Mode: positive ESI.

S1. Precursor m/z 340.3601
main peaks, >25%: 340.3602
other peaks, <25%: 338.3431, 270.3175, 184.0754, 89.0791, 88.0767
Likely formula C22H45NO ([M+H]+, ion C22H46NO+). A better scan would help confirm this. Confidence 0.74. Elutes at 600 s.
Candidates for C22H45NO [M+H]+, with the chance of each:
  N-octadecylbutanamide, CCCCCCCCCCCCCCCCCCNC(=O)CCC (0.25)
  4-octadecylmorpholine, CCCCCCCCCCCCCCCCCCN1CCOCC1 (0.03)
  Docosanamide, CCCCCCCCCCCCCCCCCCCCCC(N)=O (0.03)
  something else (0.69)

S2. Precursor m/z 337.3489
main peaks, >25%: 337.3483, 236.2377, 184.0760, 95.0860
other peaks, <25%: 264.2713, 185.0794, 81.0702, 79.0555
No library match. Formula: undetermined. Low-mass fragments fit 95.0860 C7H11+, 81.0702 C6H9+, 79.0555 C6H7+. Elutes at 604 s.

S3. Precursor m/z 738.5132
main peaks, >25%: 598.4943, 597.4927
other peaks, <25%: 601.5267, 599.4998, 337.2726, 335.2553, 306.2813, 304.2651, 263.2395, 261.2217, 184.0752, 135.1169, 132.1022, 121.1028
Composition C41H73NO8P+; not identified further. Elutes at 607 s.

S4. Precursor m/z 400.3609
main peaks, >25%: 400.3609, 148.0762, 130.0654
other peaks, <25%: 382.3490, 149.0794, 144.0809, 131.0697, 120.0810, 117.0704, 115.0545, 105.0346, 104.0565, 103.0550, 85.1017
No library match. Candidate ion formulas, none certain: C27H46NO+, score 0.77; C24H50NOS+, score 0.22. If right, neutral C27H45NO, [M+H]+. Low-mass fragments fit 130.0654 C9H8N+, 115.0545 C9H7+, 103.0550 C8H7+. Elutes at 609 s.

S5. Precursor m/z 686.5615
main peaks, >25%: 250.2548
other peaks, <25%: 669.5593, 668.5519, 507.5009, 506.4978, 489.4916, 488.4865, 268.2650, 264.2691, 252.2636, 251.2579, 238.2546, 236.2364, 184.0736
A weak lead: HexCer 33:1;O2, C39H75NO8, [M+H]+. Confidence 0.56. Elutes at 611 s.

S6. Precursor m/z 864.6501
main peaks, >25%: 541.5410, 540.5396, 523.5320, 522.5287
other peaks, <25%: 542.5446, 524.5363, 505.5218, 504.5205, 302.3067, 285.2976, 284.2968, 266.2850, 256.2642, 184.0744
A weak lead: Hex2Cer 34:0;O2, C46H89NO13, [M+H]+. Confidence 0.63. Elutes at 617 s.

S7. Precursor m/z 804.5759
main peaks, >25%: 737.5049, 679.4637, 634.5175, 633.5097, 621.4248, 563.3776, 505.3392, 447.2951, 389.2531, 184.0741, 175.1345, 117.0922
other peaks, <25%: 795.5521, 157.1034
Best ion formula, uncertain: C43H83NO10P+. A better scan would help confirm this. Confidence 0.72. Elutes at 618 s.

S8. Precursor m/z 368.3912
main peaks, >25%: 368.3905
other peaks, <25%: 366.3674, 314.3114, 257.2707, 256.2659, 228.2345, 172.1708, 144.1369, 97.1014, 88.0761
Composition C24H50NO+; not identified further. Elutes at 618 s.

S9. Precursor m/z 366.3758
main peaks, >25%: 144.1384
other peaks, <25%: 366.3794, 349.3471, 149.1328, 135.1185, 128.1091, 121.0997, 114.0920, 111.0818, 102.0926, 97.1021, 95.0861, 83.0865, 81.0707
Composition C24H48NO+; not identified further. Confidence 0.95. Elutes at 620 s.

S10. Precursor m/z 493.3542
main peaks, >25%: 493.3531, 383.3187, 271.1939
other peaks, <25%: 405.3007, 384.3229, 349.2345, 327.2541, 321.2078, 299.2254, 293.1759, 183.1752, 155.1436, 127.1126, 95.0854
Likely formula C27H50O6 ([M+Na]+, ion C27H50NaO6+). A better scan would help confirm this. Confidence 0.77. Elutes at 623 s.

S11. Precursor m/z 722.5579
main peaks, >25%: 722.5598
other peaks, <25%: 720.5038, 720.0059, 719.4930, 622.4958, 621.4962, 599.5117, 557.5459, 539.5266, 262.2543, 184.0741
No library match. Candidate ion formulas, none certain: C42H76NO8+, score 0.12. Elutes at 629 s.

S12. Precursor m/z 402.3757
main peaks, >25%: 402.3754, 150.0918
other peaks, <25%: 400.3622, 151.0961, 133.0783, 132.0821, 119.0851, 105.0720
Best ion formula, uncertain: C27H48NO+. A better scan would help confirm this. Confidence 0.72. Elutes at 630 s.
Candidates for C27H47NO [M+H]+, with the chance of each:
  N-octadecyl-3-phenylpropanamide, CCCCCCCCCCCCCCCCCCNC(=O)CCc1ccccc1 (0.11)
  CCCCCCCCCCCCCCCCCCNC(=O)c1ccc(CC)cc1 (in silico) (0.07)
  something else (0.82)

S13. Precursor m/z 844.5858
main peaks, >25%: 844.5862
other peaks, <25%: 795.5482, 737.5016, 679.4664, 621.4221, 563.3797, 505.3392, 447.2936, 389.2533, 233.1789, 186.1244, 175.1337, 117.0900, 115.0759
Best ion formula, uncertain: C49H83NO8P+. A better scan would help confirm this. Elutes at 632 s.

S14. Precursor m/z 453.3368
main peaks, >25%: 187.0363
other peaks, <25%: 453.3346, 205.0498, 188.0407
Best ion formula, uncertain: C28H46NaO3+. Another ion of the same compound would help confirm this. Confidence 0.67. Elutes at 642 s.

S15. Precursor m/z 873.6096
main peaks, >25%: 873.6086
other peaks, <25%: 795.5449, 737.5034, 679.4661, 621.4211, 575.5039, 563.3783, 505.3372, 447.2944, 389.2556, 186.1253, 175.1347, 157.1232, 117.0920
A weak lead: PC 42:9, C50H82NO8P, [M+NH4]+. A better scan would help confirm this. Confidence 0.66. Elutes at 644 s.

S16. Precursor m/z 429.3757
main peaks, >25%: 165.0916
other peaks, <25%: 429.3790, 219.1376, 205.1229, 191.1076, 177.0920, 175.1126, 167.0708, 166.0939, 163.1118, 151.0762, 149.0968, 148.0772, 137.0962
Composition C29H49O2+; not identified further. A better scan would help confirm this. Confidence 0.94. Elutes at 644 s.
Candidates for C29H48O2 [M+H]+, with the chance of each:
  C=C(C)CCCC(C)CCCC(C)CCCC1(C)CCc2c(C)c(O)c(C)c(C)c2O1 (0.30)
  C=C(C)C(CCC(C)CCCC(C)C)CCC1(C)CCc2c(C)c(O)c(C)c(C)c2O1 (0.03)
  something else (0.67)

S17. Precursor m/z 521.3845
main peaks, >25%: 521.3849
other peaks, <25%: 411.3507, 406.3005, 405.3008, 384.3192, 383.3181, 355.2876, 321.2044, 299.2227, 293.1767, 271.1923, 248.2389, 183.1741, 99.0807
Likely formula C29H54O6 ([M+Na]+, ion C29H54NaO6+). A better scan would help confirm this. Confidence 0.88. Elutes at 647 s.

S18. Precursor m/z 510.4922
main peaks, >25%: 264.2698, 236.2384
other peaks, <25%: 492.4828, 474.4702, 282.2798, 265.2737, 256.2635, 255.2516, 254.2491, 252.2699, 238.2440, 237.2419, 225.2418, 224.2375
Likely the lipid Cer 32:1;O2 (C32H63NO3, [M+H]+). Confidence 0.84. Elutes at 648 s.

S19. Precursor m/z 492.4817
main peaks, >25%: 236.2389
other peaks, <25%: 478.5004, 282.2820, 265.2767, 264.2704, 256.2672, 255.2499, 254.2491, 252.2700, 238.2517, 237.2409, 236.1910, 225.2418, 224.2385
A weak lead: Cer 32:1;O2, C32H63NO3, [M+H-H2O]+. Confidence 0.59. Elutes at 648 s.

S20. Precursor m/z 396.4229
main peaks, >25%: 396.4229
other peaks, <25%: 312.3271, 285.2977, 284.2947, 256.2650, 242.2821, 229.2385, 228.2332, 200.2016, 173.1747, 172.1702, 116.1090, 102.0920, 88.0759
Likely formula C26H53NO ([M+H]+, ion C26H54NO+). A better scan would help confirm this. Confidence 0.75. Elutes at 651 s.
Candidates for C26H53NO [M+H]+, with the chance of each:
  N-octyloctadecanamide, CCCCCCCCCCCCCCCCCC(=O)NCCCCCCCC (0.38)
  16-methyl-N-octylheptadecanamide, CCCCCCCCNC(=O)CCCCCCCCCCCCCCC(C)C (0.15)
  N-hexadecyldecanamide, CCCCCCCCCCCCCCCCNC(=O)CCCCCCCCC (0.13)
  something else (0.34)

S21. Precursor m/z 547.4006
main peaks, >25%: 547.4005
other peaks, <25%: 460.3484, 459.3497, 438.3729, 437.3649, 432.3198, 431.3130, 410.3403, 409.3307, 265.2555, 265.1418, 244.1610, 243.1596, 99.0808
Best ion formula, uncertain: C31H56NaO6+. Elutes at 654 s.

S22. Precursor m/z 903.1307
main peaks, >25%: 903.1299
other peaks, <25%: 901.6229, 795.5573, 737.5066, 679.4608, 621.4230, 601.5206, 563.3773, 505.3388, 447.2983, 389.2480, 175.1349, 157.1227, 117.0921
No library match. Formula: undetermined. Low-mass fragments fit 117.0921 C6H13O2+. Elutes at 655 s.

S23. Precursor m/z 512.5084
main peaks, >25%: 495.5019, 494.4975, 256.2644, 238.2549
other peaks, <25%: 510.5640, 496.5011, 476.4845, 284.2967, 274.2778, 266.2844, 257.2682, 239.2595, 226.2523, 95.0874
Likely formula C32H65NO3 ([M+H]+, ion C32H66NO3+). Class: Sphingolipids. Confidence 0.99. Elutes at 660 s.

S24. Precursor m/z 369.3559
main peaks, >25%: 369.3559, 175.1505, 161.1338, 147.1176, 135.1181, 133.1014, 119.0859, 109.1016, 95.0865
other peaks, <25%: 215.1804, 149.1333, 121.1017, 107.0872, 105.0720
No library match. Formula: undetermined. Low-mass fragments fit 147.1176 C11H15+, 135.1181 C10H15+, 109.1016 C8H13+. Elutes at 662 s.

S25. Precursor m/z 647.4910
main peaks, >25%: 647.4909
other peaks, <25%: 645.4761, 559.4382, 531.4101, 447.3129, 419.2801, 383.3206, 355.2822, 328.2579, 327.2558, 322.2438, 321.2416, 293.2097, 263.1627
Best ion formula, uncertain: C37H68NaO7+. A better scan would help confirm this. Confidence 0.73. Elutes at 667 s.

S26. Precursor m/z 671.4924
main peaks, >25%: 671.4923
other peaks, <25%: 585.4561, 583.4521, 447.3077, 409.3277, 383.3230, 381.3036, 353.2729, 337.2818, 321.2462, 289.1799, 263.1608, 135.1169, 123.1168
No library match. Formula: undetermined. Low-mass fragments fit 135.1169 C10H15+, 123.1168 C9H15+. Elutes at 669 s.

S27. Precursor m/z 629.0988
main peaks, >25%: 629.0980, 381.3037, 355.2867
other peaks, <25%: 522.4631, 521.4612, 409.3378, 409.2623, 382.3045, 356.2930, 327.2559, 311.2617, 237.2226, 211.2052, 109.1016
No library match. Formula: undetermined. Low-mass fragments fit 109.1016 C8H13+. Elutes at 670 s.

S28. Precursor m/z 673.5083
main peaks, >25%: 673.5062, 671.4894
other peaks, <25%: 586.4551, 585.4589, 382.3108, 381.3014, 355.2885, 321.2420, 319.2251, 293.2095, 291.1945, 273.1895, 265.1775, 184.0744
Best ion formula, uncertain: C39H70NaO7+. A better scan would help confirm this. Elutes at 671 s.

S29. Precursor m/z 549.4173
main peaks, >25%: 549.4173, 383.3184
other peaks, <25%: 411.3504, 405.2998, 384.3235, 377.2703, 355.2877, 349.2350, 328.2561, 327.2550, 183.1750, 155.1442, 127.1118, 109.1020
Best ion formula, uncertain: C31H58NaO6+. Elutes at 672 s.

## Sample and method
Source given for the study: food metagenome
MS platform: maXis
Study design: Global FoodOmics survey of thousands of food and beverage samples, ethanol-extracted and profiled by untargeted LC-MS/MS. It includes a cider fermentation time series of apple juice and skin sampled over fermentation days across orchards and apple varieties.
This injection: material: food; method: C18 reverse phase, positive ESI, maXis Impact HD; extract: ethanol-water
Title: GFOP - Food - Plate1-26;28
Keywords: Food, Global FoodOmics, GFOP, Beverage
